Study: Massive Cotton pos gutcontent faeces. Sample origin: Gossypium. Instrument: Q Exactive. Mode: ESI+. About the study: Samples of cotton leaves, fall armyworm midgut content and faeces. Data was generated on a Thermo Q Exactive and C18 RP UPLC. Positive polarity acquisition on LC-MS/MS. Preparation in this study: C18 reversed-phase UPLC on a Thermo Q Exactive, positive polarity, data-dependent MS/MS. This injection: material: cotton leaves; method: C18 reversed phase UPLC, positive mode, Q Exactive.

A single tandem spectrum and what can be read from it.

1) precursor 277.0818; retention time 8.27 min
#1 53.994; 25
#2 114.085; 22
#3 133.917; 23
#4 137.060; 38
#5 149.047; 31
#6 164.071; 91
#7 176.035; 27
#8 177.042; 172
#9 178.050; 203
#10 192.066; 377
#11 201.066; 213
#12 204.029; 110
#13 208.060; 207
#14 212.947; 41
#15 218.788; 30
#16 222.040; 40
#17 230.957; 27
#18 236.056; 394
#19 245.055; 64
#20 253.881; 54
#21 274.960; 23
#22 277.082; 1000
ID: Formula candidates: C13H13N2O5+ (56% of fragment height). The first would be C13H12N2O5 as [M+H]+. If C13H13N2O5+: main product ions: 236.056 C11H10NO5+, 222.040 C10H8NO5+, 208.060 C10H10NO4+, 201.066 C11H9N2O2+, 192.066 C10H10NO3+, 178.050 C9H8NO3+, 176.035 C9H6NO3+, 164.071 C9H10NO2+, 137.060 C8H9O2+.
